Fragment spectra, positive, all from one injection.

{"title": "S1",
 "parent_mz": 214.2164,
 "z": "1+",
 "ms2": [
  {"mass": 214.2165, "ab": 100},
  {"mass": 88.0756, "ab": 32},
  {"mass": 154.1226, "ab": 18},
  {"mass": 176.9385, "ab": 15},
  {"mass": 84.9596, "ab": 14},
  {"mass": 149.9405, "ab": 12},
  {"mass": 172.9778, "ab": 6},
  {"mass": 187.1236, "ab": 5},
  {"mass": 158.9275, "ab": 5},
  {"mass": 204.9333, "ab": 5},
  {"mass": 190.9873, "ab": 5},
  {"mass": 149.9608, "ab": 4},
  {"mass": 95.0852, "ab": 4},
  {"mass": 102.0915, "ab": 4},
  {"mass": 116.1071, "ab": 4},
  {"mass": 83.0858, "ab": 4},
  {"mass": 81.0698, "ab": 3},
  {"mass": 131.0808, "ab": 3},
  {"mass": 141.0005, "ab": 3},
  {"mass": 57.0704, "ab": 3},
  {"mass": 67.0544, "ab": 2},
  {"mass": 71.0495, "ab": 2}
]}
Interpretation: Ion C13H28NO+, likely [M+H]+ of C13H27NO; structure open. Elutes at 9 s.

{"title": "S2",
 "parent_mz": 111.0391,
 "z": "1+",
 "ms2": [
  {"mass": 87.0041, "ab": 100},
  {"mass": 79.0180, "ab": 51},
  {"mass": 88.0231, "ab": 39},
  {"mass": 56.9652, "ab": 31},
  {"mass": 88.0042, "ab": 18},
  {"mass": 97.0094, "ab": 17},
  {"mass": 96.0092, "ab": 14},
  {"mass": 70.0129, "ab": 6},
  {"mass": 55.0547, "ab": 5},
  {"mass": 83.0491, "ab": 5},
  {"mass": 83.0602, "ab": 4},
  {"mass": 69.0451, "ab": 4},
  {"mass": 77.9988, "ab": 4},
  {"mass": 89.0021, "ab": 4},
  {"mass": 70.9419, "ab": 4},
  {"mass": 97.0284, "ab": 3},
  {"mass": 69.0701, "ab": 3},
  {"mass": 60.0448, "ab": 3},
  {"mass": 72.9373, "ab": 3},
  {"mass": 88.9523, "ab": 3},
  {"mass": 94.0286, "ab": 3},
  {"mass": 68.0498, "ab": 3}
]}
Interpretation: Formula: undetermined. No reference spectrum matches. Elutes at 12 s.

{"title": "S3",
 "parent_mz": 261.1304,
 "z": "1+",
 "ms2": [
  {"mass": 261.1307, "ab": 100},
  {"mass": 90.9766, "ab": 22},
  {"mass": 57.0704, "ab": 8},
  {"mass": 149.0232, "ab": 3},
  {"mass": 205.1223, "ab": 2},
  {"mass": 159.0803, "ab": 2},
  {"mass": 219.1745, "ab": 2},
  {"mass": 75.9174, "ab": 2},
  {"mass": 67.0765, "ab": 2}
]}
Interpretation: Composition C10H22NaO6+; not identified further. This ion alone may not settle the call. Elutes at 15 s.

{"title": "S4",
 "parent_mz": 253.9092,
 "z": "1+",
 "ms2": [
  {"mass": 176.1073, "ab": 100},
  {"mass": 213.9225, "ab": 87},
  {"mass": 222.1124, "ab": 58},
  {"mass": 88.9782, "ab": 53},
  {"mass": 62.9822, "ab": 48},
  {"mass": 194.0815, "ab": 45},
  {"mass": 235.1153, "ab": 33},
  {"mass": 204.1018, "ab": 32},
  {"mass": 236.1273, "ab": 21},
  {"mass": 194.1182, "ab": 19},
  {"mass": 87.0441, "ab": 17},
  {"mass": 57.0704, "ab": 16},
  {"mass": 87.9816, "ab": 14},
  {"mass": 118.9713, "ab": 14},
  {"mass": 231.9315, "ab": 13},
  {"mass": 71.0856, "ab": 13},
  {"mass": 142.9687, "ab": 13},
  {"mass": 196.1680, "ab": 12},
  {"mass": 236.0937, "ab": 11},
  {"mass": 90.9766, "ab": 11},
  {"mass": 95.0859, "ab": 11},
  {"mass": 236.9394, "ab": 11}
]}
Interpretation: Formula: undetermined. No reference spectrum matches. Elutes at 16 s.

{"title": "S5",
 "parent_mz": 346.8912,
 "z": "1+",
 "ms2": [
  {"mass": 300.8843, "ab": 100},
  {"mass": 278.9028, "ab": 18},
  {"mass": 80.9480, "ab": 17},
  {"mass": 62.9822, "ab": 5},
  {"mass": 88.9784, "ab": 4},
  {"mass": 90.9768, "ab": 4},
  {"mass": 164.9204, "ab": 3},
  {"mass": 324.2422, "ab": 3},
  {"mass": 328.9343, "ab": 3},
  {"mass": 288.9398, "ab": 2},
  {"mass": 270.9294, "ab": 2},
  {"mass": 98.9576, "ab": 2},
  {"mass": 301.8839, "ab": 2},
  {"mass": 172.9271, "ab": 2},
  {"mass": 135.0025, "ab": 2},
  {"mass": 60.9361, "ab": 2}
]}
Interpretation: Likely inorganic or metal-containing ion. (p = 0.80). Elutes at 18 s.

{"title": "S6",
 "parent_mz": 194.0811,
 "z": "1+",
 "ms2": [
  {"mass": 194.0811, "ab": 100, "annotation": "C10H12NO3+ precursor"},
  {"mass": 176.0705, "ab": 11, "annotation": "C10H10NO2+ loss of H2O"},
  {"mass": 89.0597, "ab": 8, "annotation": "C4H9O2+"},
  {"mass": 170.9733, "ab": 5},
  {"mass": 138.0662, "ab": 4},
  {"mass": 142.9782, "ab": 3},
  {"mass": 134.0237, "ab": 3, "annotation": "C7H4NO2+ loss of C3H8O"},
  {"mass": 135.0437, "ab": 3, "annotation": "C8H7O2+ loss of C2H5NO"},
  {"mass": 141.9703, "ab": 2},
  {"mass": 189.0001, "ab": 2},
  {"mass": 148.0757, "ab": 1, "annotation": "C9H10NO+ loss of CH2O2"},
  {"mass": 133.0857, "ab": 1},
  {"mass": 87.0441, "ab": 1, "annotation": "C4H7O2+"},
  {"mass": 149.0593, "ab": 1, "annotation": "C9H9O2+ loss of CH3NO"},
  {"mass": 154.1224, "ab": 1},
  {"mass": 84.9597, "ab": 1},
  {"mass": 62.9820, "ab": 1},
  {"mass": 59.0496, "ab": 1, "annotation": "C3H7O+"},
  {"mass": 149.0805, "ab": 1},
  {"mass": 82.9333, "ab": 1},
  {"mass": 58.0655, "ab": 1, "annotation": "C3H8N+"}
]}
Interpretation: Composition C10H12NO3+; not identified further. A better scan would help confirm this. (p = 0.95). Elutes at 19 s.

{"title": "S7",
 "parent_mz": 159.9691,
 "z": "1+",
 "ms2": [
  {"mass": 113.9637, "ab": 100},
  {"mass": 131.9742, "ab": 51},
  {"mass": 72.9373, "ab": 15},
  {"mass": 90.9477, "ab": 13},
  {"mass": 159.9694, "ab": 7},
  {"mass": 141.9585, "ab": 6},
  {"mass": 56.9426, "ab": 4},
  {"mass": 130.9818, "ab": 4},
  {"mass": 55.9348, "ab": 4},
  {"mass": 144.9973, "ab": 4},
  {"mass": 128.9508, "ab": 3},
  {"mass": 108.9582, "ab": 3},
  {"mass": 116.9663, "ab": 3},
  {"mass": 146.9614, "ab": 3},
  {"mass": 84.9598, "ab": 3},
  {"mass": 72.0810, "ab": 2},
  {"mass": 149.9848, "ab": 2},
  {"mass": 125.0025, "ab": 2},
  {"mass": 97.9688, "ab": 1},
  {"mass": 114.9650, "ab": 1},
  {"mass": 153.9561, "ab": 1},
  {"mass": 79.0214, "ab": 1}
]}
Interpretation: Likely inorganic or metal-containing ion. (p = 0.80). Elutes at 20 s.

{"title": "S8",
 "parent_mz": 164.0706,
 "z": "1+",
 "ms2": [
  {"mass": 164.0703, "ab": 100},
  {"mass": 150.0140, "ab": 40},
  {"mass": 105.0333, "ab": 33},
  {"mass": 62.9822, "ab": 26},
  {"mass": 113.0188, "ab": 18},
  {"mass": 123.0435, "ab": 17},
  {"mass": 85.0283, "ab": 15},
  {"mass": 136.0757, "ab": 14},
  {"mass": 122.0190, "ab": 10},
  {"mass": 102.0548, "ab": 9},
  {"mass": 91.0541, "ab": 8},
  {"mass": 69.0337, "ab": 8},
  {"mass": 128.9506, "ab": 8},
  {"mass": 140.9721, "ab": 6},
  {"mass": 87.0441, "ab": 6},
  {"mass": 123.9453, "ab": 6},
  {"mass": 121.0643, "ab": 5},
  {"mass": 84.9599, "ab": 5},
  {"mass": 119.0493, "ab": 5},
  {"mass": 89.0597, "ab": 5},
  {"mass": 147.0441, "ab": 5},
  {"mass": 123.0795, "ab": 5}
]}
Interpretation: Ion formula probably C9H10NO2+. Elutes at 22 s.

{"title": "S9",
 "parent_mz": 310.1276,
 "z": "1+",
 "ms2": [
  {"mass": 310.1279, "ab": 100, "annotation": "C15H20NO6+ precursor"},
  {"mass": 234.1122, "ab": 100, "annotation": "C13H16NO3+ loss of C2H4O3"},
  {"mass": 248.1284, "ab": 43, "annotation": "C14H18NO3+ loss of CH2O3"},
  {"mass": 164.1072, "ab": 41, "annotation": "C10H14NO+"},
  {"mass": 266.1376, "ab": 33, "annotation": "C14H20NO4+ loss of CO2"},
  {"mass": 57.0703, "ab": 9, "annotation": "C4H9+"},
  {"mass": 157.1393, "ab": 7},
  {"mass": 216.1024, "ab": 7, "annotation": "C13H14NO2+ loss of C2H6O4"},
  {"mass": 286.9289, "ab": 6},
  {"mass": 110.9637, "ab": 6},
  {"mass": 259.1196, "ab": 5},
  {"mass": 88.8972, "ab": 5},
  {"mass": 89.0283, "ab": 5},
  {"mass": 53.9595, "ab": 4}
]}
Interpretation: Ion formula probably C15H20NO6+. This ion alone may not settle the call. (p = 0.58). Elutes at 28 s.

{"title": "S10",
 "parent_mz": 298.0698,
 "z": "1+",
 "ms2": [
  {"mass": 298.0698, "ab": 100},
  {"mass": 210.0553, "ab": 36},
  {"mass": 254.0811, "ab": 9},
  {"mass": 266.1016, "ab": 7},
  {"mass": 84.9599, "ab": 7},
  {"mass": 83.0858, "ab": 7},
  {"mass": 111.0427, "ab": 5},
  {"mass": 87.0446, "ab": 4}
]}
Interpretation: Mass differences fit CO2 to 254.0811. Formula: undetermined. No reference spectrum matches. Elutes at 39 s.

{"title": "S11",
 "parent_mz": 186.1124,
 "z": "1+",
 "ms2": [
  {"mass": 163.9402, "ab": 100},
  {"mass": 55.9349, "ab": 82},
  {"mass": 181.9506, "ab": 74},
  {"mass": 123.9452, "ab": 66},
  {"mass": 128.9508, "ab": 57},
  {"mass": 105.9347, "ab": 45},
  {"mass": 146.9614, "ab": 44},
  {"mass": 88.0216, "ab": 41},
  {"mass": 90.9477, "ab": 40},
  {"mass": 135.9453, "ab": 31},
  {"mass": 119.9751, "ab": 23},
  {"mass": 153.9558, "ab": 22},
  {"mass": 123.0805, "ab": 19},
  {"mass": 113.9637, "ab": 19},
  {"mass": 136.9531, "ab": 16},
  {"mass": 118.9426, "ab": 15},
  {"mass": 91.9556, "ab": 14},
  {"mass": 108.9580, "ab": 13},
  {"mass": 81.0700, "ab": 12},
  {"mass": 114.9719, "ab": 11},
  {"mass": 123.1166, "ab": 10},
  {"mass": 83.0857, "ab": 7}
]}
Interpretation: Likely inorganic or metal-containing ion. (p = 0.80). Elutes at 45 s.

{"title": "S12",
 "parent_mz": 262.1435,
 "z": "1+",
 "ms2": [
  {"mass": 262.1436, "ab": 100, "annotation": "C15H20NO3+ precursor"},
  {"mass": 234.1123, "ab": 25, "annotation": "C13H16NO3+ loss of C2H4"},
  {"mass": 57.0703, "ab": 11, "annotation": "C4H9+"},
  {"mass": 84.9595, "ab": 4},
  {"mass": 149.0235, "ab": 4, "annotation": "C8H5O3+"},
  {"mass": 216.1021, "ab": 4, "annotation": "C13H14NO2+ loss of C2H6O"},
  {"mass": 90.9766, "ab": 3},
  {"mass": 190.1231, "ab": 3, "annotation": "C12H16NO+ loss of C3H4O2"},
  {"mass": 165.0926, "ab": 3},
  {"mass": 234.9687, "ab": 2},
  {"mass": 133.8641, "ab": 2},
  {"mass": 129.0973, "ab": 2}
]}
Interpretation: Ion C15H20NO3+, likely [M+H]+ of C15H19NO3; structure open. (p = 0.86). Elutes at 45 s.
Chance of each structure for C15H19NO3 [M+H]+: ethyl 4-(2-oxoazepan-1-yl)benzoate, CCOC(=O)c1ccc(N2CCCCCC2=O)cc1: 20% | CCOC(=O)c1cc2c(nc1C)CC(C)(C)CC2=O: 10% | ethyl 3-methyl-4-(2-oxopiperidin-1-yl)benzoate, CCOC(=O)c1ccc(N2CCCCC2=O)c(C)c1: 3% | not listed: 67%

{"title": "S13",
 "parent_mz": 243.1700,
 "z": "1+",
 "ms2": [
  {"mass": 85.0648, "ab": 100, "annotation": "C5H9O+"},
  {"mass": 198.1124, "ab": 66, "annotation": "C10H16NO3+ loss of C2H7N"},
  {"mass": 212.0705, "ab": 62},
  {"mass": 226.0857, "ab": 11},
  {"mass": 114.0547, "ab": 9, "annotation": "C5H8NO2+"},
  {"mass": 71.0492, "ab": 7, "annotation": "C4H7O+"},
  {"mass": 183.1414, "ab": 5},
  {"mass": 157.1806, "ab": 5},
  {"mass": 104.9324, "ab": 5}
]}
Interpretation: Ion C12H23N2O3+, likely [M+H]+ of C12H22N2O3; structure open. (p = 0.80). Elutes at 62 s.

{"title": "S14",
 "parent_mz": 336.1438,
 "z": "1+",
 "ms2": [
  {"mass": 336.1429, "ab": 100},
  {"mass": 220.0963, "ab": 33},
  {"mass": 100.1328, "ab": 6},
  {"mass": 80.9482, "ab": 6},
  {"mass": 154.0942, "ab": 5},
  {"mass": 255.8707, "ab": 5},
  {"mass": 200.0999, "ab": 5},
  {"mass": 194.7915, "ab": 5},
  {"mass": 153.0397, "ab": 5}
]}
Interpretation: Tentative formulas, best first: C17H22NO6+ (36% of fragment height). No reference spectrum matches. Elutes at 69 s.

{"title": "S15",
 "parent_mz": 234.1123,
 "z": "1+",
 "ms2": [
  {"mass": 234.1123, "ab": 100, "annotation": "C13H16NO3+ precursor"},
  {"mass": 206.0811, "ab": 61, "annotation": "C11H12NO3+ loss of C2H4"},
  {"mass": 210.9507, "ab": 4},
  {"mass": 207.0843, "ab": 3},
  {"mass": 84.9596, "ab": 2},
  {"mass": 188.1072, "ab": 2},
  {"mass": 179.1066, "ab": 1},
  {"mass": 228.9612, "ab": 1},
  {"mass": 57.0702, "ab": 1},
  {"mass": 181.8593, "ab": 1},
  {"mass": 193.9302, "ab": 1},
  {"mass": 88.0219, "ab": 1},
  {"mass": 217.1084, "ab": 1},
  {"mass": 188.9249, "ab": 1},
  {"mass": 126.0254, "ab": 1},
  {"mass": 85.0654, "ab": 1}
]}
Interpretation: Ion formula probably C13H16NO3+. (p = 0.60). Elutes at 78 s.

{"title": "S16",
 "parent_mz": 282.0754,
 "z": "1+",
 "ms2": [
  {"mass": 282.0754, "ab": 100, "annotation": "C16H12NO4+ precursor"},
  {"mass": 238.0862, "ab": 99, "annotation": "C15H12NO2+ loss of CO2"},
  {"mass": 210.0550, "ab": 5, "annotation": "C13H8NO2+ loss of C3H4O2"},
  {"mass": 239.0899, "ab": 4},
  {"mass": 72.9805, "ab": 2},
  {"mass": 97.9126, "ab": 2},
  {"mass": 130.1214, "ab": 2}
]}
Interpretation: Ion C16H12NO4+, likely [M+H]+ of C16H11NO4; structure open. (p = 0.81). Elutes at 78 s.

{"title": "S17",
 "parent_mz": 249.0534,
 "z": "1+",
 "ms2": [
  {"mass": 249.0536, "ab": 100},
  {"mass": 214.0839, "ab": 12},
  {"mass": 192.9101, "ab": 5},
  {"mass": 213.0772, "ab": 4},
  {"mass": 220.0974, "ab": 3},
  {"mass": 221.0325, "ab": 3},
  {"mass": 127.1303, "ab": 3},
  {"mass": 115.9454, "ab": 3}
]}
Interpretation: Ion C11H10ClN4O+, likely [M+H]+ of C11H9ClN4O; structure open. Elutes at 89 s.

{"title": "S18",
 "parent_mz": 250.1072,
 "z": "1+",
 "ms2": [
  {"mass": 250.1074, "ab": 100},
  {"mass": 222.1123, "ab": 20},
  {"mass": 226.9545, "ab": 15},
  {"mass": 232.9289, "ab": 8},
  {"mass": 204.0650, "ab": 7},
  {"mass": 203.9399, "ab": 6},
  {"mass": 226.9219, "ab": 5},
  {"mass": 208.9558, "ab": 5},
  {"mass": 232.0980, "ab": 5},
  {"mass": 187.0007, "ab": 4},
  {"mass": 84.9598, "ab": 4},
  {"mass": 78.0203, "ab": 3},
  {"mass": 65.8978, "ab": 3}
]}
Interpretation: Ion formula probably C13H16NO4+. Elutes at 117 s.

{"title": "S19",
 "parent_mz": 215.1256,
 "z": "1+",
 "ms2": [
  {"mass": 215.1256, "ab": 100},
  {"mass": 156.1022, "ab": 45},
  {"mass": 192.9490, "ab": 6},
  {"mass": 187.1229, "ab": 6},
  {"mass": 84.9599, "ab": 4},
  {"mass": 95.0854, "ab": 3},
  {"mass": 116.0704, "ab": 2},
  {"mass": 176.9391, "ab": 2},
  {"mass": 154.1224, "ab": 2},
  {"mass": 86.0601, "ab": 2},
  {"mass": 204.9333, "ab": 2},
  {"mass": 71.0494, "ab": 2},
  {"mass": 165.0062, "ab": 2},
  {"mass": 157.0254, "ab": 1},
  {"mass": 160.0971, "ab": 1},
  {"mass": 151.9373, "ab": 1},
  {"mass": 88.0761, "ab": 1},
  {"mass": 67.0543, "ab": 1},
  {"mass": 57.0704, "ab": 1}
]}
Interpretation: Formula: undetermined. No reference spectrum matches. Elutes at 132 s.

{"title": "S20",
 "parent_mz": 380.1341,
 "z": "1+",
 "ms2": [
  {"mass": 380.1340, "ab": 100, "annotation": "C18H22NO8+ precursor"},
  {"mass": 362.1238, "ab": 94, "annotation": "C18H20NO7+ loss of H2O"},
  {"mass": 178.0872, "ab": 12, "annotation": "C10H12NO2+"},
  {"mass": 334.1278, "ab": 9, "annotation": "C17H20NO6+ loss of CH2O2"},
  {"mass": 261.7202, "ab": 8},
  {"mass": 363.1264, "ab": 8},
  {"mass": 316.0824, "ab": 7, "annotation": "C16H14NO6+ loss of C2H8O2"},
  {"mass": 248.0608, "ab": 7},
  {"mass": 297.0570, "ab": 6},
  {"mass": 78.9469, "ab": 6},
  {"mass": 80.9481, "ab": 6}
]}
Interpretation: Composition C18H22NO8+; not identified further. A better scan would help confirm this. (p = 0.92). Elutes at 138 s.

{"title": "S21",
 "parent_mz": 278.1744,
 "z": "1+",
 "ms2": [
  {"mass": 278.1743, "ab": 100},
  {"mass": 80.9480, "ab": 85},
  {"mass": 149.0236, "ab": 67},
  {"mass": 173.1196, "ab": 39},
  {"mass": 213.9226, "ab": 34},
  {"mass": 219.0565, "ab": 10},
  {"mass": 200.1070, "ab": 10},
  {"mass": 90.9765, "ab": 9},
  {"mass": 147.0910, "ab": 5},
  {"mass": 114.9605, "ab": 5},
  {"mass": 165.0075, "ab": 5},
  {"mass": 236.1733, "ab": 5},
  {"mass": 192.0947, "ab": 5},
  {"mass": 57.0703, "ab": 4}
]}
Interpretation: Formula: undetermined. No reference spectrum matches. Elutes at 138 s.

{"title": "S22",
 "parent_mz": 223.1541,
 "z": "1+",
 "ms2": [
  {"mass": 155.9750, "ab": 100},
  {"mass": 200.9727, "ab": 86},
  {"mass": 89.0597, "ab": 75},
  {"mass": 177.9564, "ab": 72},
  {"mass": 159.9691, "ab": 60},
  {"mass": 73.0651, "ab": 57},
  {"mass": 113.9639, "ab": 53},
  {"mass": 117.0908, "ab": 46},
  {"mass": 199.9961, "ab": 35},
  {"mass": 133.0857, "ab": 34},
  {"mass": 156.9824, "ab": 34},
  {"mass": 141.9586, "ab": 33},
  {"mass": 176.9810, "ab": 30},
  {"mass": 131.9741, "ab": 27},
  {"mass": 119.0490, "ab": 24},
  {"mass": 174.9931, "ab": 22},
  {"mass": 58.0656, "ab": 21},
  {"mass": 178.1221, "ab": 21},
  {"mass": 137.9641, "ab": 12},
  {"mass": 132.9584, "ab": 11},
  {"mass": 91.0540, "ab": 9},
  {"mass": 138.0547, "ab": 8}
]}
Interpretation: Composition C10H23O5+; not identified further. Some main peaks are unassigned, so the spectrum may be mixed. Elutes at 139 s.

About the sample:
Acquired on: Q Exactive
Run type: standard
Material: standard mix
Method: C18 RP UHPLC positive, Q Exactive
Title: Neurogerm Core buffer-stored samples.
Tags: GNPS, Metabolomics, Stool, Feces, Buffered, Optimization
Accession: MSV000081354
